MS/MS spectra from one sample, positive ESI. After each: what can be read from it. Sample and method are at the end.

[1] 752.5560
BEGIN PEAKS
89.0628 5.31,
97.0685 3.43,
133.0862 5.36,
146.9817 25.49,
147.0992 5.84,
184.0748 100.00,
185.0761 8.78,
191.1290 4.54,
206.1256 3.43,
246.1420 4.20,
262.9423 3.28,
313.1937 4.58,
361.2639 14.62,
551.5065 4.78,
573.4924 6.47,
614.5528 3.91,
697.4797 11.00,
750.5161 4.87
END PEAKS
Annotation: Ion formula probably C43H79NO7P+. RT = 9.0 min.
Peak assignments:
- 191.1290 = C9H19O4+
- 551.5065 = C35H67O4+

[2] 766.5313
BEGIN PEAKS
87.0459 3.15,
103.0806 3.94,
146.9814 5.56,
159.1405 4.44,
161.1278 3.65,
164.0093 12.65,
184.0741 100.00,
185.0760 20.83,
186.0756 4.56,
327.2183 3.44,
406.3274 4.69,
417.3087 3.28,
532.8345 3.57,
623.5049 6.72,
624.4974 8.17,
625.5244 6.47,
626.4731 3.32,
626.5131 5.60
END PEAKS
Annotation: A weak lead: PE 38:5, C43H76NO8P, [M+H]+. This scan alone may not settle the call. Confidence 0.66. RT = 9.0 min.
Peak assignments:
- 186.0756 = C8H12NO4+
- 625.5244 = C41H69O4+

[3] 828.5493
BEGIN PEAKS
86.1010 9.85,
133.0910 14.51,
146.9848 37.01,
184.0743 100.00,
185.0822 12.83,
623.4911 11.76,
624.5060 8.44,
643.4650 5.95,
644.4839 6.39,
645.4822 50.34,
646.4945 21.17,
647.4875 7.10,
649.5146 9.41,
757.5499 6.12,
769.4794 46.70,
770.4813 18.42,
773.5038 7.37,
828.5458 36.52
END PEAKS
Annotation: Ion formula probably C46H80NNaO8P+. Likely class: Glycerophospholipids. Confidence 0.89. RT = 9.1 min.
Peak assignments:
- 146.9848 = C4H4O4P+
- 185.0822 = C9H13O4+
- 624.5060 = C35H72NNaO4P+
- 769.4794 = C43H71NaO8P+ (C3H9N lost)
- 828.5458 = C46H80NNaO8P+ precursor

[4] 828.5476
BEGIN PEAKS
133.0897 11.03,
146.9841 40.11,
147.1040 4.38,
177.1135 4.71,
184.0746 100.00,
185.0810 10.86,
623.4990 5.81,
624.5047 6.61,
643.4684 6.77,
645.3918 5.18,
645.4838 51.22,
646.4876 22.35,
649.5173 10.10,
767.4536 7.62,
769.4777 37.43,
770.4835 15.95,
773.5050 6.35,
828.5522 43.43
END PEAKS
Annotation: C48H79NO8P+; most likely C48H78NO8P as [M+H]+. No structure assigned. Likely class: Glycerophospholipids. Confidence 0.76. RT = 9.1 min.
Peak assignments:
- 133.0897 = C9H11N+•
- 146.9841 = C4H4O4P+
- 185.0810 = C9H13O4+
- 645.3918 = C37H58O7P+
- 769.4777 = C45H70O8P+ (C3H9N lost)
- 828.5522 = C48H79NO8P+ precursor

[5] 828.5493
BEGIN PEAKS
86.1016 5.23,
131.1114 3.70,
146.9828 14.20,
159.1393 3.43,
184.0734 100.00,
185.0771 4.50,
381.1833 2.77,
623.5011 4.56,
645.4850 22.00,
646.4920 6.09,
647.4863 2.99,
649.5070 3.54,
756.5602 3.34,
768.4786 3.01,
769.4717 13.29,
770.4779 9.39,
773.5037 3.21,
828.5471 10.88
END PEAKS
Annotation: Ion formula probably C46H80NNaO8P+. Likely class: Glycerophospholipids. Confidence 0.85. RT = 9.6 min.
Peak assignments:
- 146.9828 = C2H5NaO4P+
- 770.4779 = C42H70NNaO8P+ (C4H10 lost)
- 828.5471 = C46H80NNaO8P+ precursor

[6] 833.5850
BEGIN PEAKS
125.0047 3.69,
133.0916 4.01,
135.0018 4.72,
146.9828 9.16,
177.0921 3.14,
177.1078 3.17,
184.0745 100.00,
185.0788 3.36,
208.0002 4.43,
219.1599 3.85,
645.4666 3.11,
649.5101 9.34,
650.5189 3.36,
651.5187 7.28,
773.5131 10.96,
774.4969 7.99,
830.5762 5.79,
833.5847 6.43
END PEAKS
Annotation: Likely the lipid PC 40:7 (C48H82NO8P, [M+H]+). What was isolated is the M+1 isotope of that ion. Confidence 0.78. RT = 9.6 min

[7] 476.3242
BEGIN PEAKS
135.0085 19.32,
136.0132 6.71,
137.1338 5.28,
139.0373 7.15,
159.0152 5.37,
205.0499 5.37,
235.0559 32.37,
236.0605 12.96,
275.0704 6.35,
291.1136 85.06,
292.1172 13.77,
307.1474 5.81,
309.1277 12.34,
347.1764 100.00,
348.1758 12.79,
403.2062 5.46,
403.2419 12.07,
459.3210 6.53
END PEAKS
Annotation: [M+NH4]+ of C28H43O3P; best candidate, uncertain: bis(2,4-ditert-butylphenyl) hydrogen phosphite, CC(C)(C)c1ccc(OP(O)Oc2ccc(C(C)(C)C)cc2C(C)(C)C)c(C(C)(C)C)c1. Likely class: Benzene and substituted derivatives. Confidence 0.55. RT = 9.7 min.
Peak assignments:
- 137.1338 = C10H17+
- 291.1136 = C16H20O3P+
- 307.1474 = C17H24O3P+
- 347.1764 = C20H28O3P+
- 403.2419 = C24H36O3P+ (C4H11N lost)
Possible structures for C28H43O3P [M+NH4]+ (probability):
- 55% bis(2,4-ditert-butylphenyl) hydrogen phosphite, CC(C)(C)c1ccc(OP(O)Oc2ccc(C(C)(C)C)cc2C(C)(C)C)c(C(C)(C)C)c1
- 45% something else

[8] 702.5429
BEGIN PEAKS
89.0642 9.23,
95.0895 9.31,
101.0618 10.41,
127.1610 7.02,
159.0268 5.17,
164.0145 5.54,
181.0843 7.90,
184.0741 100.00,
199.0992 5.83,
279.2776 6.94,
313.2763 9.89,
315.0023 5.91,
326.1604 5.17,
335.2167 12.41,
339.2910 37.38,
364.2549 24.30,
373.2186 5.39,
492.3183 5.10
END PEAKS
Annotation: The ion is C39H77NO7P+. Likely class: Glycerophospholipids. This scan alone may not settle the call. Confidence 0.98. RT = 9.7 min.
Peak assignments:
- 339.2910 = C21H39O3+

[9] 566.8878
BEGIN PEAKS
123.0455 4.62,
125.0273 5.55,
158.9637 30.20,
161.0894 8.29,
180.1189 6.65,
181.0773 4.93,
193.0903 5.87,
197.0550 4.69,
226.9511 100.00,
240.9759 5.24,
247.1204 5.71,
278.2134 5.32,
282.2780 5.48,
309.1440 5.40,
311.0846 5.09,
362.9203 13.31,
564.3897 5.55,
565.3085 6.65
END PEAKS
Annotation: Reads as inorganic or metal-containing ion. This scan alone may not settle the call. Confidence 0.72. RT = 11.0 min

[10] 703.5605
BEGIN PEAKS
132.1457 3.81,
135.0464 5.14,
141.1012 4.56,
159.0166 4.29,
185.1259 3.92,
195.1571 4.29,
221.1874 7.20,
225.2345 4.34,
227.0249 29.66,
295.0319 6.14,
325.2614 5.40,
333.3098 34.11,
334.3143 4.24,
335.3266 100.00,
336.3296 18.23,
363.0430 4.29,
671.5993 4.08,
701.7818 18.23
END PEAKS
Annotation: Ion formula probably C45H76NaO4+. This scan alone may not settle the call. RT = 11.4 min

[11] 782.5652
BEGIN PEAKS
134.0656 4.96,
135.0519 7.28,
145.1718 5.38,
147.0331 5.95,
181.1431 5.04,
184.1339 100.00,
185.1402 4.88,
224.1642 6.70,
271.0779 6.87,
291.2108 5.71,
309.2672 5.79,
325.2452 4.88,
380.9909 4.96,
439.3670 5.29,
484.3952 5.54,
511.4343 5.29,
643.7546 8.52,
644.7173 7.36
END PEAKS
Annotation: A weak lead: PC 36:4, C44H80NO8P, [M+H]+. Confidence 0.56. RT = 11.4 min.
Peak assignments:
- 184.1339 = C10H18NO2+
- 224.1642 = C13H22NO2+
- 271.0779 = C19H11O2+
- 484.3952 = C28H55NO3P+
- 511.4343 = C31H59O5+

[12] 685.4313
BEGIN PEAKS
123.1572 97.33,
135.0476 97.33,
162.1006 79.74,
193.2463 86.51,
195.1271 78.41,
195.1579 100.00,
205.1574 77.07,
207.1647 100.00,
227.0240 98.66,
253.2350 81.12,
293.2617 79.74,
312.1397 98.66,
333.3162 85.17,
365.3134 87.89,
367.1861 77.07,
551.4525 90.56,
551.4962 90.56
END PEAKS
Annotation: The ion is C42H63NaO4P+. This ion alone may not settle the call. RT = 11.9 min

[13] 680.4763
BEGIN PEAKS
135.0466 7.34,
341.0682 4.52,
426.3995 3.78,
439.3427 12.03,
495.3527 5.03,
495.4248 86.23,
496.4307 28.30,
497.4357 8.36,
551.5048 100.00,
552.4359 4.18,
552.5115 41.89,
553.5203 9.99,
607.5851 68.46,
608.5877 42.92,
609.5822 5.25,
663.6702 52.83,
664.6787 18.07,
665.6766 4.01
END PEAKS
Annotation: Ion formula probably C42H67NO4P+. This scan alone may not settle the call. RT = 12.0 min

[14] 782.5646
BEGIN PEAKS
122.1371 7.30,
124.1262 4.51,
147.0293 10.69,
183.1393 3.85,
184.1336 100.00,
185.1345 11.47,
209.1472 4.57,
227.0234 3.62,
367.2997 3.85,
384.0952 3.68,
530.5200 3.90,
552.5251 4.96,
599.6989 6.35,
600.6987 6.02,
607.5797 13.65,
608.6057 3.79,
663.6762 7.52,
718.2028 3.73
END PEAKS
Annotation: Ion formula probably C44H81NO8P+. Likely class: Glycerophospholipids. Confidence 0.84. RT = 12.0 min.
Peak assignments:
- 147.0293 = C5H7O5+
- 184.1336 = C10H18NO2+
- 607.5797 = C43H75O+

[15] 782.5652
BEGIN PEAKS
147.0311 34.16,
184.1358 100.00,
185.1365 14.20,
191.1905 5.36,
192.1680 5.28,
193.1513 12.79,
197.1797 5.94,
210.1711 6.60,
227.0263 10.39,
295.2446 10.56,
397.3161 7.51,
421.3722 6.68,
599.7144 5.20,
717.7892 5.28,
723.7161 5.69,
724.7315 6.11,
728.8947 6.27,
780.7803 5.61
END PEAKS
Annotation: Ion formula probably C44H81NO8P+. This scan alone may not settle the call. RT = 12.3 min

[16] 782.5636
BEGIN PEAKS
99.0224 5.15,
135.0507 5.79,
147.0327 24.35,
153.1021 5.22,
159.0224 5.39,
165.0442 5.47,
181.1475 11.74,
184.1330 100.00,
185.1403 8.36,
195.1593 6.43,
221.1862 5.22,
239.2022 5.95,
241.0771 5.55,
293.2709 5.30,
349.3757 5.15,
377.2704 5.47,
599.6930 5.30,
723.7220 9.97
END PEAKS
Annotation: Likely the lipid PC 36:4 (C44H80NO8P, [M+H]+). This scan alone may not settle the call. Confidence 0.81. RT = 12.3 min.
Peak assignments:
- 147.0327 = C8H5NO2+•
- 184.1330 = C10H18NO2+
- 239.2022 = C15H27O2+
- 377.2704 = C23H37O4+

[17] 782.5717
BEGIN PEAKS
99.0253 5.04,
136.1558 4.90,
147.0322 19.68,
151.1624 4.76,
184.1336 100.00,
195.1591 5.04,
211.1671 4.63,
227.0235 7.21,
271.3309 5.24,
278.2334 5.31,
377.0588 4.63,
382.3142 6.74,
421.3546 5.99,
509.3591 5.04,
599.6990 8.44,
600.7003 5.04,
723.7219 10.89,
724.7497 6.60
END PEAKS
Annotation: A weak lead: PC 36:4, C44H80NO8P, [M+H]+. This scan alone may not settle the call. Confidence 0.66. RT = 12.9 min.
Peak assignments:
- 147.0322 = C8H5NO2+•
- 184.1336 = C10H18NO2+
- 278.2334 = C14H32NO4+
- 509.3591 = C26H54O7P+

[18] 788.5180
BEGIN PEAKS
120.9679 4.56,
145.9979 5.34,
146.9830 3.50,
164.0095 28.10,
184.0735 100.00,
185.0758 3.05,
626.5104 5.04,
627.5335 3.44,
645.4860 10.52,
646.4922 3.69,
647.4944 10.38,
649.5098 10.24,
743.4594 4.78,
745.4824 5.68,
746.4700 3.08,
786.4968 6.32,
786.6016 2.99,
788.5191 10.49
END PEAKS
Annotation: Ion formula probably C43H76NNaO8P+. Confidence 0.59. RT = 13.2 min.
Peak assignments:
- 120.9679 = C2H2O4P+
- 145.9979 = C2H6NNaO3P+
- 164.0095 = C2H8NNaO4P+
- 743.4594 = C41H69NaO8P+ (C2H7N lost)
- 745.4824 = C41H71NaO8P+ (C2H5N lost)
- 788.5191 = C43H76NNaO8P+ precursor

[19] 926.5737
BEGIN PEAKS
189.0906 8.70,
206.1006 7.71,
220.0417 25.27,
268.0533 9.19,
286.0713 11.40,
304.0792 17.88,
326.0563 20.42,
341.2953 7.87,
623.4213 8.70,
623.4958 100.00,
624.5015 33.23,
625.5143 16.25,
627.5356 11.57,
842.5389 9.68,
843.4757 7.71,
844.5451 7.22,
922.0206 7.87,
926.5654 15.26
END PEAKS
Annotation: C49H85NO13P+; most likely C49H84NO13P as [M+H]+. No structure assigned. This scan alone may not settle the call. Confidence 0.87. RT = 13.2 min.
Peak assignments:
- 189.0906 = C12H13O2+
- 304.0792 = C8H19NO9P+
- 326.0563 = C17H13NO4P+
- 627.5356 = C41H71O4+
- 844.5451 = C48H79NO9P+ (CH6O4 lost)
Possible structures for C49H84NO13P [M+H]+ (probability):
- 45% CCC=CCC=CCC=CCC=CCC=CCC=CCCC(=O)OC(COC(=O)CCCCCCCCCCCCCCC)COP(=O)(O)OCCNCC1(O)OCC(O)C(O)C1O
- 55% something else

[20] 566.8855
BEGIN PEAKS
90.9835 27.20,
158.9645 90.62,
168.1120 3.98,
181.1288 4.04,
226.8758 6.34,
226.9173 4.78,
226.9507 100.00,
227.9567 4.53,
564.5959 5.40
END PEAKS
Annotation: Reads as inorganic or metal-containing ion. Confidence 0.80. RT = 13.3 min

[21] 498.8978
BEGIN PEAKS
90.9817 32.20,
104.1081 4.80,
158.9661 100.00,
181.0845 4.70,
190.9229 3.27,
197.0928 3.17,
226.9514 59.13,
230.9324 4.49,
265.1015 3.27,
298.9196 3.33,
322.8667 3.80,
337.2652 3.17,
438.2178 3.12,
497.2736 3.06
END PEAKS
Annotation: Reads as salt cluster ion (C7H3O10F6Na6+). Confidence 0.96. RT = 13.3 min

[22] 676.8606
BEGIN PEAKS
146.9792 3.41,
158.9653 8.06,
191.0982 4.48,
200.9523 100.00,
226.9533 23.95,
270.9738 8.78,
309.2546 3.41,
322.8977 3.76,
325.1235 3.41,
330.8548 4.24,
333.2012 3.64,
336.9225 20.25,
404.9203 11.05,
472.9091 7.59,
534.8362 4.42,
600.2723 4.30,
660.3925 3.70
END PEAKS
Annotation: Reads as inorganic or metal-containing ion. Confidence 0.80. RT = 13.3 min

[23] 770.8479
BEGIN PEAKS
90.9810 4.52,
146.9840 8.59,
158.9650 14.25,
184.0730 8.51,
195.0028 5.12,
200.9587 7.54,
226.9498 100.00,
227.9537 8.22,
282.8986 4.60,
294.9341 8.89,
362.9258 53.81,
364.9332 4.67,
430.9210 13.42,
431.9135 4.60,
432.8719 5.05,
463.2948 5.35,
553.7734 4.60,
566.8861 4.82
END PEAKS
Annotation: Reads as salt cluster ion (C11H7O18F6Na10+). This scan alone may not settle the call. Confidence 0.88. RT = 13.3 min

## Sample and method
Organism or sample type: Mus musculus
Instrument: maXis 4G
Study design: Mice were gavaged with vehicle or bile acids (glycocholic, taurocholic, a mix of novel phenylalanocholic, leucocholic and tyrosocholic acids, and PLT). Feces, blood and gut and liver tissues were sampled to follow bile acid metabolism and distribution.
Material: liver
Extract: methanol-water (7:3)
Treatment: PLT bile acid gavage
Dataset: Bile acids gavage experiment
